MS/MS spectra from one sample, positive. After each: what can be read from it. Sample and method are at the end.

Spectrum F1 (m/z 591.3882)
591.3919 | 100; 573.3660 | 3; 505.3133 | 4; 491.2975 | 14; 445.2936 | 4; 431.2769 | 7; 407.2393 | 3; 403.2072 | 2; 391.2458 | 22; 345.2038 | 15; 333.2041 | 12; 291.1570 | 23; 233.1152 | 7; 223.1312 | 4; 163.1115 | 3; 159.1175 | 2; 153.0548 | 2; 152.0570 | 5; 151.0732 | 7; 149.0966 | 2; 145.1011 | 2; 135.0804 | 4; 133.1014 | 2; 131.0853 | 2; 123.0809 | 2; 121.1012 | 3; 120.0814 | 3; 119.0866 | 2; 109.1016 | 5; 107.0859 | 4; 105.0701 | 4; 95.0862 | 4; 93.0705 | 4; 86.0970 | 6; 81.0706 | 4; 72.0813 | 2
Low-mass fragments fit 159.1175 C12H15+, 153.0548 C8H9O3+, 149.0966 C10H13O+, 145.1011 C11H13+, 135.0804 C9H11O+, 133.1014 C10H13+, 131.0853 C10H11+, 123.0809 C8H11O+, 121.1012 C9H13+, 120.0814 C8H10N+, 109.1016 C8H13+, 107.0859 C8H11+, 105.0701 C8H9+, 95.0862 C7H11+, 93.0705 C7H9+, 86.0970 C5H12N+, 81.0706 C6H9+, 72.0813 C4H10N+. Commonly read as 86.0970 (leucine or isoleucine immonium), though other structures fit. RT = 11.5 min

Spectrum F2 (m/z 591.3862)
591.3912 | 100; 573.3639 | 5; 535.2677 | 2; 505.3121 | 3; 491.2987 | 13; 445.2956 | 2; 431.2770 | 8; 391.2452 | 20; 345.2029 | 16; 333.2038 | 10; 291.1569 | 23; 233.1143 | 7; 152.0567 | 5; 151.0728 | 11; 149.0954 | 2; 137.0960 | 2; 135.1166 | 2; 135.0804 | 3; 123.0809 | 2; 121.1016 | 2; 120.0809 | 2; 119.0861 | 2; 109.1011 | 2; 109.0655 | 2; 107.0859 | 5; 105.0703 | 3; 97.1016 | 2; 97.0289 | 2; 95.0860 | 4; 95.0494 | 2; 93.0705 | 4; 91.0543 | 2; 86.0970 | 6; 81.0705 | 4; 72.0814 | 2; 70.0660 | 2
Low-mass fragments fit 137.0960 C9H13O+, 135.1166 C10H15+, 135.0804 C9H11O+, 123.0809 C8H11O+, 121.1016 C9H13+, 120.0809 C8H10N+, 119.0861 C9H11+, 109.1011 C8H13+, 109.0655 C7H9O+, 107.0859 C8H11+, 105.0703 C8H9+, 97.1016 C7H13+, 97.0289 C5H5O2+, 95.0860 C7H11+, 95.0494 C6H7O+, 93.0705 C7H9+, 91.0543 C7H7+, 86.0970 C5H12N+, 81.0705 C6H9+, 72.0814 C4H10N+. Commonly read as 86.0970 (leucine or isoleucine immonium), though other structures fit. RT = 11.5 min

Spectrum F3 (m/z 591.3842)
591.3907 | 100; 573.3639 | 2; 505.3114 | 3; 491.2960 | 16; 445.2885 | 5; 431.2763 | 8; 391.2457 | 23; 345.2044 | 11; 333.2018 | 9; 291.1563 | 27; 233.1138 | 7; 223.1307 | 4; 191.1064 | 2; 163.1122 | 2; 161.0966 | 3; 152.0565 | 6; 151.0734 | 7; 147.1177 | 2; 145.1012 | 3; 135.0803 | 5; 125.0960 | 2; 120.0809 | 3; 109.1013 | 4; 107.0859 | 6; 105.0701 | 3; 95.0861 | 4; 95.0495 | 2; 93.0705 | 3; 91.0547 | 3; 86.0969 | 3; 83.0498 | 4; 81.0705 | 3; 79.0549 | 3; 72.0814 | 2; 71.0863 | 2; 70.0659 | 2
Low-mass fragments fit 163.1122 C11H15O+, 147.1177 C11H15+, 145.1012 C11H13+, 125.0960 C8H13O+, 120.0809 C8H10N+, 109.1013 C8H13+, 107.0859 C8H11+, 105.0701 C8H9+, 95.0861 C7H11+, 95.0495 C6H7O+, 93.0705 C7H9+, 91.0547 C7H7+, 86.0969 C5H12N+, 83.0498 C5H7O+, 81.0705 C6H9+, 79.0549 C6H7+, 72.0814 C4H10N+, 71.0863 C5H11+, 70.0659 C4H8N+. RT = 11.5 min

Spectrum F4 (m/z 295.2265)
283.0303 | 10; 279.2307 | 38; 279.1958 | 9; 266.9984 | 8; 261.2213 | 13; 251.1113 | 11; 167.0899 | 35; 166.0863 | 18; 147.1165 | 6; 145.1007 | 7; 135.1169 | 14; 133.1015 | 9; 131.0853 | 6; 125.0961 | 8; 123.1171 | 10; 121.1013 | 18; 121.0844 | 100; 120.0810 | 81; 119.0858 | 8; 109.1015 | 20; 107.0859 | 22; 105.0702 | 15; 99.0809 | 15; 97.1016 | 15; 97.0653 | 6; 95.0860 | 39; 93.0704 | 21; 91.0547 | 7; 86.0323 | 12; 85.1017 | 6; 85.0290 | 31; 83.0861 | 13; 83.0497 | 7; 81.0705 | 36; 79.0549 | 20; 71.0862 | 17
Low-mass fragments fit 147.1165 C11H15+, 135.1169 C10H15+, 133.1015 C10H13+, 125.0961 C8H13O+, 123.1171 C9H15+, 121.1013 C9H13+, 119.0858 C9H11+, 109.1015 C8H13+, 107.0859 C8H11+, 105.0702 C8H9+, 99.0809 C6H11O+, 97.1016 C7H13+, 97.0653 C6H9O+, 95.0860 C7H11+, 93.0704 C7H9+, 91.0547 C7H7+, 85.1017 C6H13+, 85.0290 C4H5O2+, 83.0861 C6H11+, 83.0497 C5H7O+, 81.0705 C6H9+, 79.0549 C6H7+, 71.0862 C5H11+. RT = 11.5 min

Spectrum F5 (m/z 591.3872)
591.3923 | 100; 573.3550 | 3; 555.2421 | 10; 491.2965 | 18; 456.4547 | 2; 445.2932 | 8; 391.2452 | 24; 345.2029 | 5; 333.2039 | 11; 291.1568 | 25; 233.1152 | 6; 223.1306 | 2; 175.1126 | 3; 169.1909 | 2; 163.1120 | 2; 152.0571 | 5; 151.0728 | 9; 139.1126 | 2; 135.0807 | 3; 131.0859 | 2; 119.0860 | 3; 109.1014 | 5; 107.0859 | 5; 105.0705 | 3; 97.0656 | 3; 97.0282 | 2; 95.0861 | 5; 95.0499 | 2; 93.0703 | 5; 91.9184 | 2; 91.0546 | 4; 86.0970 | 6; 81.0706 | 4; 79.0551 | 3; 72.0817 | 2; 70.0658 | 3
Low-mass fragments fit 163.1120 C11H15O+, 139.1126 C9H15O+, 135.0807 C9H11O+, 131.0859 C10H11+, 119.0860 C9H11+, 109.1014 C8H13+, 107.0859 C8H11+, 105.0705 C8H9+, 97.0656 C6H9O+, 95.0861 C7H11+, 95.0499 C6H7O+, 93.0703 C7H9+, 91.0546 C7H7+, 86.0970 C5H12N+, 81.0706 C6H9+, 70.0658 C4H8N+. Commonly read as 91.0546 (benzyl or tropylium), 86.0970 (leucine or isoleucine immonium), though other structures fit. RT = 11.6 min

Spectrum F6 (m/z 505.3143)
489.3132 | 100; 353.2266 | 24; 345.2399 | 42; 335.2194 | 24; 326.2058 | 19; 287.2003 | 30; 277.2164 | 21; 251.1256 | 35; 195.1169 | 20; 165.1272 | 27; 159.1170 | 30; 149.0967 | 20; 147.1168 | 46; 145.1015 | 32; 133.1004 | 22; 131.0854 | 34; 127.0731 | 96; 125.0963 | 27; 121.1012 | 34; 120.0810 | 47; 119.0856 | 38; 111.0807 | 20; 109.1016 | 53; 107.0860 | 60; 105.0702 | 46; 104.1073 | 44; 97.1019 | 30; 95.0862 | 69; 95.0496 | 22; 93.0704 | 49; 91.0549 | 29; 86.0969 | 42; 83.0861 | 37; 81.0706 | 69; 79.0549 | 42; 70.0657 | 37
Low-mass fragments fit 159.1170 C12H15+, 149.0967 C10H13O+, 147.1168 C11H15+, 145.1015 C11H13+, 131.0854 C10H11+, 125.0963 C8H13O+, 121.1012 C9H13+, 120.0810 C8H10N+, 119.0856 C9H11+, 111.0807 C7H11O+, 109.1016 C8H13+, 107.0860 C8H11+, 105.0702 C8H9+, 104.1073 C5H14NO+, 97.1019 C7H13+, 95.0862 C7H11+, 95.0496 C6H7O+, 93.0704 C7H9+, 91.0549 C7H7+, 86.0969 C5H12N+, 83.0861 C6H11+, 81.0706 C6H9+, 79.0549 C6H7+, 70.0657 C4H8N+. Commonly read as 120.0810 (phenylalanine immonium), 104.1073 (choline), 91.0549 (benzyl or tropylium), though other structures fit. RT = 11.7 min

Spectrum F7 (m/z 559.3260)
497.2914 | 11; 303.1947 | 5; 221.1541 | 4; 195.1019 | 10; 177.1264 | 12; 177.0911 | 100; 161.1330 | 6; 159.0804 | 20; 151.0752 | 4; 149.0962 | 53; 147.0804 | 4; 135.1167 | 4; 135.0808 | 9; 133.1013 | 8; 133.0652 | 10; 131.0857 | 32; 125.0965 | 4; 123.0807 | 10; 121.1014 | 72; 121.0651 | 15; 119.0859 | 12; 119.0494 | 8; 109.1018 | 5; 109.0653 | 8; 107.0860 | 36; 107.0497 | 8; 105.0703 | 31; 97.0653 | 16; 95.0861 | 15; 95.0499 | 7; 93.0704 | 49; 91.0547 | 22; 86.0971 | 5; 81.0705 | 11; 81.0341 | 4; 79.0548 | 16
Best ion formula, uncertain: C32H47O8+. Another ion of the same compound would help confirm this. RT = 11.8 min.
Assigned peaks: 497.2914 C30H41O6+ (loss of C2H6O2) | 195.1019 C11H15O3+ | 177.0911 C11H13O2+ | 161.1330 C12H17+ | 159.0804 C11H11O+ | 151.0752 C9H11O2+ | 149.0962 C10H13O+ | 147.0804 C10H11O+ | 135.0808 C9H11O+ | 133.1013 C10H13+ | 133.0652 C9H9O+ | 131.0857 C10H11+ | 123.0807 C8H11O+ | 121.1014 C9H13+ | 121.0651 C8H9O+ | 119.0859 C9H11+ | 119.0494 C8H7O+ | 109.1018 C8H13+ | 109.0653 C7H9O+ | 107.0860 C8H11+ | 107.0497 C7H7O+ | 105.0703 C8H9+ | 97.0653 C6H9O+ | 95.0861 C7H11+ | 95.0499 C6H7O+ | 93.0704 C7H9+ | 91.0547 C7H7+ | 81.0705 C6H9+ | 79.0548 C6H7+

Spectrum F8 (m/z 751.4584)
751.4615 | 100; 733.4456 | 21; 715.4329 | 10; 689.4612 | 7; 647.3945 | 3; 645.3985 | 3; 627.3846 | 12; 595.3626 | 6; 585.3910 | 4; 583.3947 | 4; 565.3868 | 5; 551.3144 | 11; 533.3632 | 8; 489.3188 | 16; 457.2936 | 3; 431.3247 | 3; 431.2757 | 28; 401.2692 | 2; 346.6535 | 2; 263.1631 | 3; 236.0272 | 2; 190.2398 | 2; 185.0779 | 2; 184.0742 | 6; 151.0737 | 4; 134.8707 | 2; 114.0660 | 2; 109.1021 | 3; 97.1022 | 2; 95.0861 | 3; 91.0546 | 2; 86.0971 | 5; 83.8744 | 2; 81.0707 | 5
Low-mass fragments fit 114.0660 C4H8N3O+, 95.0861 C7H11+, 91.0546 C7H7+, 86.0971 C5H12N+, 81.0707 C6H9+. RT = 11.8 min

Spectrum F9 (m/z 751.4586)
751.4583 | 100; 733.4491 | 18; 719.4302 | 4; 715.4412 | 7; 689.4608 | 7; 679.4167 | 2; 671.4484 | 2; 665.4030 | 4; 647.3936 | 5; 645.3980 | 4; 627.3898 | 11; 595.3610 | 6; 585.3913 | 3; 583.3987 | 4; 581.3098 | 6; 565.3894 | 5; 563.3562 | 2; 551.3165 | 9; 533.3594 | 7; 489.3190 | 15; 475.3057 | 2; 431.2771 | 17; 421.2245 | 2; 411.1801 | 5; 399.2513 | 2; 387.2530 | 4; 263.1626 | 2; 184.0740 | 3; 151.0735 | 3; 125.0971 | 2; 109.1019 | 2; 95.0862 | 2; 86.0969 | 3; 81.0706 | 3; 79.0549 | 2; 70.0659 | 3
Precursor loses H2O to 733.4491, 2 H2O to 715.4412. Low-mass fragments fit 109.1019 C8H13+, 95.0862 C7H11+, 86.0969 C5H12N+, 81.0706 C6H9+, 79.0549 C6H7+. RT = 11.9 min

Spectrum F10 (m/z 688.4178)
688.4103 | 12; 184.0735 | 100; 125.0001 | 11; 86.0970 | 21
Ion C35H63NO10P+, likely [M+H]+ of C35H62NO10P; structure open. RT = 11.9 min.
Assigned peaks: 184.0735 C5H15NO4P+ | 125.0001 C2H6O4P+ | 86.0970 C5H12N+

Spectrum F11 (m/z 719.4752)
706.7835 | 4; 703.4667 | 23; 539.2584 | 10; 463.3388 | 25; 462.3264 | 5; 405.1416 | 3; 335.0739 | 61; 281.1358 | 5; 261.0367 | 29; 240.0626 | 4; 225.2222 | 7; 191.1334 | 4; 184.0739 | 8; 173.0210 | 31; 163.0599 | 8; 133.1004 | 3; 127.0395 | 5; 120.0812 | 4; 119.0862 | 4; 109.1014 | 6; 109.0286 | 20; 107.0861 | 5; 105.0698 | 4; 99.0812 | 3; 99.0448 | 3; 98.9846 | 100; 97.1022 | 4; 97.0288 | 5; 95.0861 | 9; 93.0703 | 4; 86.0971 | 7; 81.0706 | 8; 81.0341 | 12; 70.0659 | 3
Low-mass fragments fit 127.0395 C6H7O3+, 109.1014 C8H13+, 109.0286 C6H5O2+, 95.0861 C7H11+, 86.0971 C5H12N+, 81.0706 C6H9+, 81.0341 C5H5O+. RT = 11.9 min

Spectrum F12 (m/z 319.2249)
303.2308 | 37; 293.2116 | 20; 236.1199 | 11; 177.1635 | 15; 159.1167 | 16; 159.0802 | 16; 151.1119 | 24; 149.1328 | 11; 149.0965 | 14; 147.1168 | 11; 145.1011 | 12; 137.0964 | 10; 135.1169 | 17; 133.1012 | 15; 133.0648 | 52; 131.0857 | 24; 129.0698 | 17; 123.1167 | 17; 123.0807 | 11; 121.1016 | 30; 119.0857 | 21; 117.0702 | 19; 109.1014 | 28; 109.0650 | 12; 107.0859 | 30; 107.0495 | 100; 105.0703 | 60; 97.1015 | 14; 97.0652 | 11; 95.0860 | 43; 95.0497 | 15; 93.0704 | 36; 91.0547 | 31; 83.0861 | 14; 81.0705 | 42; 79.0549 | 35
Best ion formula, uncertain: C20H31O3+. RT = 11.9 min.
Assigned peaks: 293.2116 C18H29O3+ (loss of C2H2) | 177.1635 C13H21+ | 159.1167 C12H15+ | 159.0802 C11H11O+ | 151.1119 C10H15O+ | 149.1328 C11H17+ | 149.0965 C10H13O+ | 147.1168 C11H15+ | 145.1011 C11H13+ | 137.0964 C9H13O+ | 135.1169 C10H15+ | 133.1012 C10H13+ | 133.0648 C9H9O+ | 131.0857 C10H11+ | 129.0698 C10H9+ | 123.1167 C9H15+ | 123.0807 C8H11O+ | 121.1016 C9H13+ | 119.0857 C9H11+ | 117.0702 C9H9+ | 109.1014 C8H13+ | 109.0650 C7H9O+ | 107.0859 C8H11+ | 107.0495 C7H7O+ | 105.0703 C8H9+ | 97.1015 C7H13+ | 97.0652 C6H9O+ | 95.0860 C7H11+ | 95.0497 C6H7O+ | 93.0704 C7H9+ | 91.0547 C7H7+ | 83.0861 C6H11+ | 81.0705 C6H9+ | 79.0549 C6H7+

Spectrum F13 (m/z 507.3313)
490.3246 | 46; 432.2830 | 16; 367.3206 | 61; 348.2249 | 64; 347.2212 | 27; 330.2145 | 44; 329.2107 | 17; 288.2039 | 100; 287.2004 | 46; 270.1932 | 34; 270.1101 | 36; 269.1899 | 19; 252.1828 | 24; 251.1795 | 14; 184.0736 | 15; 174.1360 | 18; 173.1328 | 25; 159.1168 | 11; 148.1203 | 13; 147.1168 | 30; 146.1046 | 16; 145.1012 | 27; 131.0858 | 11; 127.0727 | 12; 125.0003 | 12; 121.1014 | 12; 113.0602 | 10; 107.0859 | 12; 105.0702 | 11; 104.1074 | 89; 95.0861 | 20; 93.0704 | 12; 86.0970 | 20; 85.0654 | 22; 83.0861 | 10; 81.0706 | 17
Low-mass fragments fit 173.1328 C13H17+, 159.1168 C12H15+, 147.1168 C11H15+, 145.1012 C11H13+, 131.0858 C10H11+, 121.1014 C9H13+, 113.0602 C6H9O2+, 107.0859 C8H11+, 105.0702 C8H9+, 104.1074 C5H14NO+, 95.0861 C7H11+, 93.0704 C7H9+, 86.0970 C5H12N+, 85.0654 C5H9O+, 83.0861 C6H11+, 81.0706 C6H9+. Commonly read as 104.1074 (choline), though other structures fit. RT = 12.1 min

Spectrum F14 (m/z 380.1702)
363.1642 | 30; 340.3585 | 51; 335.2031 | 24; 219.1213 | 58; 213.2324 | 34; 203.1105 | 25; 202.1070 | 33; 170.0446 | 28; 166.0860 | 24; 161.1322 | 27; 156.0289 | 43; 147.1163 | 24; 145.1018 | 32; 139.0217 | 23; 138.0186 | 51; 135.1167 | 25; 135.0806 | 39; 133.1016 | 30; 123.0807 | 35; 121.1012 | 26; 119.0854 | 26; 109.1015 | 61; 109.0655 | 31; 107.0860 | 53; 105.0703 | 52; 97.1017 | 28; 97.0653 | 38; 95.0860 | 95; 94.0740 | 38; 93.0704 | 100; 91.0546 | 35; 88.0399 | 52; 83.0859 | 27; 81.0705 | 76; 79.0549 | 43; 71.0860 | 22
Ion C19H26NO7+, likely [M+H]+ of C19H25NO7; structure open. This scan alone may not settle the call. RT = 12.1 min.
Assigned peaks: 202.1070 C9H16NO4+ | 170.0446 C7H8NO4+ | 166.0860 C9H12NO2+ | 161.1322 C12H17+ | 156.0289 C6H6NO4+ | 147.1163 C11H15+ | 145.1018 C11H13+ | 138.0186 C6H4NO3+ | 135.1167 C10H15+ | 135.0806 C9H11O+ | 133.1016 C10H13+ | 123.0807 C8H11O+ | 121.1012 C9H13+ | 119.0854 C9H11+ | 109.1015 C8H13+ | 109.0655 C7H9O+ | 107.0860 C8H11+ | 105.0703 C8H9+ | 97.1017 C7H13+ | 97.0653 C6H9O+ | 95.0860 C7H11+ | 93.0704 C7H9+ | 91.0546 C7H7+ | 88.0399 C3H6NO2+ | 83.0859 C6H11+ | 81.0705 C6H9+ | 79.0549 C6H7+ | 71.0860 C5H11+

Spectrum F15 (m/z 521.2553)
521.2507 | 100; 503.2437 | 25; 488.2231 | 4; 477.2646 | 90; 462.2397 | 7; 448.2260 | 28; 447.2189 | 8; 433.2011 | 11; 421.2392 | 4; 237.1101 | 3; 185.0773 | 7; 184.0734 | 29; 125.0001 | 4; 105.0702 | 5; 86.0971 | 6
Low-mass fragments fit 105.0702 C8H9+, 86.0971 C5H12N+. RT = 12.1 min

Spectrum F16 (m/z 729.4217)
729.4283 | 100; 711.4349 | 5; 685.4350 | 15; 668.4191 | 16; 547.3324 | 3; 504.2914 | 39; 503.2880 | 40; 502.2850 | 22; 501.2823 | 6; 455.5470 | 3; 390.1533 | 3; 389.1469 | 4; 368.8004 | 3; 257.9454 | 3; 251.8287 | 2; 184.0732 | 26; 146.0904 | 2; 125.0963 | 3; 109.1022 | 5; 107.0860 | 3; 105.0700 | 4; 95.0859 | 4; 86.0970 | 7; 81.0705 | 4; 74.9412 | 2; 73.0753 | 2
Precursor loses CO2 to 685.4350. Low-mass fragments fit 125.0963 C8H13O+, 107.0860 C8H11+, 105.0700 C8H9+, 95.0859 C7H11+, 86.0970 C5H12N+, 81.0705 C6H9+. RT = 12.2 min

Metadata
Mass spectrometer: Q Exactive
This injection: run type: medium control; medium: SY; extract: methanol
Study: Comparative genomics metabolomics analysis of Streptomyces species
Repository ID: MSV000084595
